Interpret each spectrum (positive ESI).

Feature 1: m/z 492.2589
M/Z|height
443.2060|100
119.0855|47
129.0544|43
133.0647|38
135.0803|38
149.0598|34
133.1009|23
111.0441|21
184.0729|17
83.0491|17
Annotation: Likely formula C26H34O8 ([M+NH4]+, ion C26H38NO8+). Estimated probability 0.85. Eluted at 258 s.

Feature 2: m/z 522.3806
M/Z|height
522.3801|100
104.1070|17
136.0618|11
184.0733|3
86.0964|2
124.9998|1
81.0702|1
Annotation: Fragments with one fitting formula: 104.1070 C5H14NO+, 86.0964 C5H12N+. Often a marker: 104.1070 (choline); isomers are possible. Eluted at 259 s.

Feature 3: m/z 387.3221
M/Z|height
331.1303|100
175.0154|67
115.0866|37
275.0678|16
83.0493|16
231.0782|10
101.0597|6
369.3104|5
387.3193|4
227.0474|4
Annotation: Ion formula C21H43N2O4+; adduct and structure open. Eluted at 260 s.

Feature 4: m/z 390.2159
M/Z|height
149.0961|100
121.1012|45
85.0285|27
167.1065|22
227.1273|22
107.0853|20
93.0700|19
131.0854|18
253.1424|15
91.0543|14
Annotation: Fragments with one fitting formula: 121.1012 C9H13+, 107.0853 C8H11+, 85.0285 C4H5O2+. Eluted at 262 s.

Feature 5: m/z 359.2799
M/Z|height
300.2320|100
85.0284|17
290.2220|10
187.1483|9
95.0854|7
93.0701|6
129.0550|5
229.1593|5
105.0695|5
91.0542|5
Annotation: Fragments with one fitting formula: 95.0854 C7H11+, 93.0701 C7H9+, 85.0284 C4H5O2+. Tentative formulas, best first: C21H35N4O+, score 0.16. Eluted at 265 s.

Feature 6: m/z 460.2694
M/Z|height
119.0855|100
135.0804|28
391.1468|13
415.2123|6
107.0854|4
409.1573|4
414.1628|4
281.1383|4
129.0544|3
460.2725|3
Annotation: Tentative composition C26H38NO6+. This scan alone may not settle the call. Estimated probability 0.81. Eluted at 271 s.

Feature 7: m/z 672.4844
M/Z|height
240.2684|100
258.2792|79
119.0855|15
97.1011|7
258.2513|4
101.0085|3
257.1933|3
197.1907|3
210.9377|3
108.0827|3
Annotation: Fragments with one fitting formula: 119.0855 C9H11+, 97.1011 C7H13+. Eluted at 272 s.

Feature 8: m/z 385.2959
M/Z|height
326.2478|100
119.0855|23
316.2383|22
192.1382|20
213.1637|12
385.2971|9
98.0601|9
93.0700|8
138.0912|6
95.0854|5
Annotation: Tentative composition C23H37N4O+. Estimated probability 0.74. Eluted at 281 s.

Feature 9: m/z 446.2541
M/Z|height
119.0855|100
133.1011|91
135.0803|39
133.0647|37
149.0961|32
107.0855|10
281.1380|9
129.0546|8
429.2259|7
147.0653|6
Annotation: Likely formula C25H32O6 ([M+NH4]+, ion C25H36NO6+). Estimated probability 0.80. Eluted at 282 s.
Structure candidates for C25H32O6 [M+NH4]+, most likely first: Cc1ccc(C2OC3COC(c4ccc(C(C)C)cc4)OC3C(C(O)CO)O2)cc1C (0.12); Cc1ccc(C2OCC3OC(c4ccc(C(C)C)cc4)OC(C(O)CO)C3O2)cc1C (0.04); none of these (0.84)

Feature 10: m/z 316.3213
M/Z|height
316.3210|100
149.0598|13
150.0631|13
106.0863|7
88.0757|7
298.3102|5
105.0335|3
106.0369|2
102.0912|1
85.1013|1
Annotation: Precursor loses H2O to 298.3102. Ion formula C19H42NO2+; adduct and structure open. Eluted at 282 s.

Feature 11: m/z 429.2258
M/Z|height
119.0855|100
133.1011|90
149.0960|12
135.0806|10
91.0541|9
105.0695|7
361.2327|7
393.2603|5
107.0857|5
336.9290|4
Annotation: Likely formula C25H32O6 ([M+H]+, ion C25H33O6+). Estimated probability 0.71. Eluted at 283 s.

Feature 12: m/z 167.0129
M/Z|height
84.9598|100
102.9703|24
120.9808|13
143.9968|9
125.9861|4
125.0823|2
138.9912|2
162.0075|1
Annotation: Likely inorganic or metal-containing ion. Estimated probability 0.80. Eluted at 284 s.

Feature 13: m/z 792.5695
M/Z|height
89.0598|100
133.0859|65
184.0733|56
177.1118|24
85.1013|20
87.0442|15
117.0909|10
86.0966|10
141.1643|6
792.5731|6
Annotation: Fragments with one fitting formula: 89.0598 C4H9O2+, 87.0442 C4H7O2+, 85.1013 C6H13+. Often a marker: 89.0598 (polyethylene glycol unit); isomers are possible. Eluted at 287 s.

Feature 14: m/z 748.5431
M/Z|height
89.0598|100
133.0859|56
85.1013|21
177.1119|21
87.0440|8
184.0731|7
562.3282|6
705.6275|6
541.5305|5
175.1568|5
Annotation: Likely formula C36H74O14 ([M+NH4]+, ion C36H78NO14+). Class: Organooxygen compounds. Estimated probability 0.76. Eluted at 289 s.
Structure candidates for C36H74O14 [M+NH4]+, most likely first: CCCCCCCCCCOCCOCCOCCOCCOCCOCCOCCOCCOCCOCCOCCOCCOCCO (0.48); none of these (0.52)

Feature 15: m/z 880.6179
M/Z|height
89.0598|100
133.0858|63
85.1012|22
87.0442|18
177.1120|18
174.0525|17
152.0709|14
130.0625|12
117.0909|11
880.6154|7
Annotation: Likely formula C42H86O17 ([M+NH4]+, ion C42H90NO17+). Class: Organooxygen compounds. Estimated probability 0.90. Eluted at 290 s.
Structure candidates for C42H86O17 [M+NH4]+, most likely first: CCCCCCCCCCOCCOCCOCCOCCOCCOCCOCCOCCOCCOCCOCCOCCOCCOCCOCCOCCO (0.30); none of these (0.70)

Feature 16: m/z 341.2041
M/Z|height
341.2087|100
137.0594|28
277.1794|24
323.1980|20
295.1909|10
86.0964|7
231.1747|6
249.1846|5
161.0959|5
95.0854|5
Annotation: Fragments with one fitting formula: 95.0854 C7H11+, 86.0964 C5H12N+. Often a marker: 86.0964 (leucine or isoleucine immonium); isomers are possible. Eluted at 293 s.

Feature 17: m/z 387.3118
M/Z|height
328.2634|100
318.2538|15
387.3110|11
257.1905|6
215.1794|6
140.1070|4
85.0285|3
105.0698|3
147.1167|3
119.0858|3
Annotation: Peaks explained: 328.2634 C22H34NO+, 318.2538 C19H32N3O+, 257.1905 C18H25O+, 215.1794 C16H23+. Tentative composition C23H39N4O+. Estimated probability 0.69. Eluted at 293 s.

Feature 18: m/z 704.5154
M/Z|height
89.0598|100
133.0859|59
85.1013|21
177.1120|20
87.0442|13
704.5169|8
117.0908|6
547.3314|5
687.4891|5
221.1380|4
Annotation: Fragment formulas: 133.0859 C6H13O3+, 89.0598 C4H9O2+, 85.1013 C6H13+. [M+NH4]+ of C34H70O13; a weak lead is CCCCCCCCCCOCCOCCOCCOCCOCCOCCOCCOCCOCCOCCOCCOCCO or something close to it. Class: Organooxygen compounds. Estimated probability 0.54. Eluted at 294 s.
Structure candidates for C34H70O13 [M+NH4]+, most likely first: CCCCCCCCCCOCCOCCOCCOCCOCCOCCOCCOCCOCCOCCOCCOCCO (0.54); none of these (0.46)

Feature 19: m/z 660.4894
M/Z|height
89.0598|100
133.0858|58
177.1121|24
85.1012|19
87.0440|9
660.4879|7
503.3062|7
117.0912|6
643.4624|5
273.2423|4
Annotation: Assigned ions: 503.3062 C22H47O12+, 177.1121 C8H17O4+, 133.0858 C6H13O3+, 89.0598 C4H9O2+, 87.0440 C4H7O2+, 85.1012 C6H13+. [M+NH4]+ of C32H66O12; a weak lead is CCCCCCCCCCOCCOCCOCCOCCOCCOCCOCCOCCOCCOCCOCCO or something close to it. Class: Organooxygen compounds. Estimated probability 0.59. Eluted at 295 s.
Structure candidates for C32H66O12 [M+NH4]+, most likely first: CCCCCCCCCCOCCOCCOCCOCCOCCOCCOCCOCCOCCOCCOCCO (0.59); none of these (0.41)

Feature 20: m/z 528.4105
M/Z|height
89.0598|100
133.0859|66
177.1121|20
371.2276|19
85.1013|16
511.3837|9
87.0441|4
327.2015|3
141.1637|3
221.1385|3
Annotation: [M+NH4]+ of C26H54O9; a weak lead is CCCCCCCCCCOCCOCCOCCOCCOCCOCCOCCOCCO or something close to it. Class: Organooxygen compounds. Estimated probability 0.69. Eluted at 296 s.
Structure candidates for C26H54O9 [M+NH4]+, most likely first: CCCCCCCCCCOCCOCCOCCOCCOCCOCCOCCOCCO (0.69); none of these (0.31)

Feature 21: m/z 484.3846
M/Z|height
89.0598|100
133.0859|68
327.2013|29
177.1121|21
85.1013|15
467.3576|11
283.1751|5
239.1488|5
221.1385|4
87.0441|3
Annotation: Precursor loses NH3 to 467.3576. [M+NH4]+ of C24H50O8; a weak lead is CCCCCCCCCCOCCOCCOCCOCCOCCOCCOCCO or something close to it. Class: Organooxygen compounds. Estimated probability 0.65. Eluted at 297 s.
Structure candidates for C24H50O8 [M+NH4]+, most likely first: CCCCCCCCCCOCCOCCOCCOCCOCCOCCOCCO (0.65); none of these (0.35)

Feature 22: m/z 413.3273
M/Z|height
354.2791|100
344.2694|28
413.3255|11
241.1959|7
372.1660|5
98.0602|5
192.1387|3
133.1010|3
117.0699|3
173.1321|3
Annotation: Tentative formulas, best first: C25H41N4O+, score 0.23. Eluted at 300 s.

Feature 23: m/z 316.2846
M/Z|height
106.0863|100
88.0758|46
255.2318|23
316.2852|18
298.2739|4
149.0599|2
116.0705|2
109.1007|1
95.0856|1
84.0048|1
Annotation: [M+H]+ of C18H37NO3; probably N,N-bis(2-hydroxyethyl)tetradecanamide, CCCCCCCCCCCCCC(=O)N(CCO)CCO or a near isomer. Class: Fatty Acyls. Estimated probability 0.73. Eluted at 302 s.
Structure candidates for C18H37NO3 [M+H]+, most likely first: N,N-bis(2-hydroxyethyl)tetradecanamide, CCCCCCCCCCCCCC(=O)N(CCO)CCO (0.73); none of these (0.27)

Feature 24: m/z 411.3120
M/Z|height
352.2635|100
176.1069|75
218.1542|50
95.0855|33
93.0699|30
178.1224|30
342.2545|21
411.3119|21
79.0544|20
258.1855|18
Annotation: Tentative composition C25H39N4O+. Estimated probability 0.58. Eluted at 303 s.

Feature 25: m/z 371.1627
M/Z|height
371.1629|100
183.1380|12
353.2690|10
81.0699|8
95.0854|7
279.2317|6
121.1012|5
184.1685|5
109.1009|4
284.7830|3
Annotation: Fragments with one fitting formula: 121.1012 C9H13+, 95.0854 C7H11+, 81.0699 C6H9+. Eluted at 305 s.

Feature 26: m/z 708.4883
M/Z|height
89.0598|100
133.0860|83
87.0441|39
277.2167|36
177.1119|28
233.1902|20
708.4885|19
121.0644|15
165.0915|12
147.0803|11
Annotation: [M+NH4]+ of C36H66O12; best candidate, uncertain: Octoxynol-11, CC(C)(C)CC(C)(C)c1ccc(OCCOCCOCCOCCOCCOCCOCCOCCOCCOCCOCCO)cc1. Estimated probability 0.57. Eluted at 307 s.
Structure candidates for C36H66O12 [M+NH4]+, most likely first: Octoxynol-11, CC(C)(C)CC(C)(C)c1ccc(OCCOCCOCCOCCOCCOCCOCCOCCOCCOCCOCCO)cc1 (0.57); CCCCCCCCc1ccc(OCCOCCOCCOCCOCCOCCOCCOCCOCCOCCOCCO)cc1 (0.08); none of these (0.35)

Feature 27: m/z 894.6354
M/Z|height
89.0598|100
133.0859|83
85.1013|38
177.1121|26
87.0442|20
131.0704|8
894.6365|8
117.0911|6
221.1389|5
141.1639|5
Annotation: Assigned ions: 177.1121 C8H17O4+, 133.0859 C6H13O3+, 89.0598 C4H9O2+, 85.1013 C6H13+. [M+NH4]+ of C43H88O17; a weak lead is CCCCCCCCCCCOCCOCCOCCOCCOCCOCCOCCOCCOCCOCCOCCOCCOCCOCCOCCOCCO or something close to it. Class: Organooxygen compounds. Estimated probability 0.69. Eluted at 307 s.
Structure candidates for C43H88O17 [M+NH4]+, most likely first: CCCCCCCCCCCOCCOCCOCCOCCOCCOCCOCCOCCOCCOCCOCCOCCOCCOCCOCCOCCO (0.69); none of these (0.31)

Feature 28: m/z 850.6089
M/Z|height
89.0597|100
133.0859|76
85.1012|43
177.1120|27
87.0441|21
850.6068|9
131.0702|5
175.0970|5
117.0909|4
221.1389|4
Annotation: [M+NH4]+ of C41H84O16; a weak lead is CCCCCCCCCCCOCCOCCOCCOCCOCCOCCOCCOCCOCCOCCOCCOCCOCCOCCOCCO or something close to it. Class: Organooxygen compounds. Estimated probability 0.52. Eluted at 309 s.
Structure candidates for C41H84O16 [M+NH4]+, most likely first: CCCCCCCCCCCOCCOCCOCCOCCOCCOCCOCCOCCOCCOCCOCCOCCOCCOCCOCCO (0.40); none of these (0.60)

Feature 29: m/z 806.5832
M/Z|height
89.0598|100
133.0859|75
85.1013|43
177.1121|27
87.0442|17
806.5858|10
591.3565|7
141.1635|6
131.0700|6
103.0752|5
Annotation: Fragments: 591.3565 C26H55O14+, 177.1121 C8H17O4+, 133.0859 C6H13O3+, 89.0598 C4H9O2+, 87.0442 C4H7O2+, 85.1013 C6H13+. Likely formula C39H80O15 ([M+NH4]+, ion C39H84NO15+). Class: Organooxygen compounds. Estimated probability 0.71. Eluted at 310 s.
Structure candidates for C39H80O15 [M+NH4]+, most likely first: CCCCCCCCCCCOCCOCCOCCOCCOCCOCCOCCOCCOCCOCCOCCOCCOCCOCCO (0.30); none of these (0.70)

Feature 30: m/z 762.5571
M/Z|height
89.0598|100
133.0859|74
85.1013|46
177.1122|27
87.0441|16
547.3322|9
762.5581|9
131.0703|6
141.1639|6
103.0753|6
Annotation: Tentative composition C37H80NO14+. Class: Organooxygen compounds. Estimated probability 0.60. Eluted at 310 s.
Structure candidates for C37H76O14 [M+NH4]+, most likely first: CCCCCCCCCCOCC(C)OCCOCCOCCOCCOCCOCCOCCOCCOCCOCCOCCOCCO (in silico) (0.12); CCCCCCCCCCCOCCOCCOCCOCCOCCOCCOCCOCCOCCOCCOCCOCCOCCO (0.03); none of these (0.85)

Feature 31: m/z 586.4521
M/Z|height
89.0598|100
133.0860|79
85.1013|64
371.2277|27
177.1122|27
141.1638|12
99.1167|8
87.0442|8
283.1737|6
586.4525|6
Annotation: Fragments: 133.0860 C6H13O3+, 89.0598 C4H9O2+, 85.1013 C6H13+. [M+NH4]+ of C29H60O10; a weak lead is CCCCCCCCCCCOCCOCCOCCOCCOCCOCCOCCOCCOCCO or something close to it. Class: Organooxygen compounds. Estimated probability 0.68. Eluted at 310 s.
Structure candidates for C29H60O10 [M+NH4]+, most likely first: CCCCCCCCCCCOCCOCCOCCOCCOCCOCCOCCOCCOCCO (0.68); none of these (0.32)

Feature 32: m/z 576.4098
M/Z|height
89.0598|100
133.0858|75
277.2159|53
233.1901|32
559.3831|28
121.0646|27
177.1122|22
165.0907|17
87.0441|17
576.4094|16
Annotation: Precursor loses NH3 to 559.3831. Fragment formulas: 559.3831 C30H55O9+, 277.2159 C18H29O2+, 233.1901 C16H25O+, 133.0858 C6H13O3+, 121.0646 C8H9O+, 89.0598 C4H9O2+. [M+NH4]+ of C30H54O9; best candidate, uncertain: Anapoe-X-114, CC(C)(C)CC(C)(C)c1ccc(OCCOCCOCCOCCOCCOCCOCCOCCO)cc1. Estimated probability 0.52. Eluted at 311 s.
Structure candidates for C30H54O9 [M+NH4]+, most likely first: Anapoe-X-114, CC(C)(C)CC(C)(C)c1ccc(OCCOCCOCCOCCOCCOCCOCCOCCO)cc1 (0.52); CCCCCCCCc1ccc(OCCOCCOCCOCCOCCOCCOCCOCCO)cc1 (0.11); none of these (0.37)

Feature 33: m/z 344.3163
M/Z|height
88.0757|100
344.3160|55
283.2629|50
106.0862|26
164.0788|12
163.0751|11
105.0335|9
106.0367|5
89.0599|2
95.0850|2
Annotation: [M+H]+ of C20H41NO3; a weak lead is N,N-bis(2-hydroxyethyl)hexadecanamide, CCCCCCCCCCCCCCCC(=O)N(CCO)CCO or something close to it. Class: Fatty Acyls. Estimated probability 0.55. Eluted at 311 s.
Structure candidates for C20H41NO3 [M+H]+, most likely first: N,N-bis(2-hydroxyethyl)hexadecanamide, CCCCCCCCCCCCCCCC(=O)N(CCO)CCO (0.55); 2-(2-hydroxyethylamino)ethyl hexadecanoate, CCCCCCCCCCCCCCCC(=O)OCCNCCO (in silico) (0.04); none of these (0.41)

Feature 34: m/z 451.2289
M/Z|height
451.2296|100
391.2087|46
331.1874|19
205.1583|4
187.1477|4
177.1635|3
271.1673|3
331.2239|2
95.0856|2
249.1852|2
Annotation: Precursor loses C2H4O2 to 391.2087. Likely formula C22H36O8 ([M+Na]+, ion C22H36NaO8+). This ion alone may not settle the call. Estimated probability 0.87. Eluted at 312 s.

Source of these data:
Source: Tunicata
Acquired on: Q Exactive
Preparation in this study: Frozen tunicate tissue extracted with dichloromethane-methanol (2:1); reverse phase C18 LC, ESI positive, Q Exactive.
This injection: material: tunicate tissue; extract: dichloromethane-methanol (2:1); strain: Didemnum sp 006 RSA SPN Brightorangecrust; method: C18 reverse phase, ESI positive, Q Exactive
Data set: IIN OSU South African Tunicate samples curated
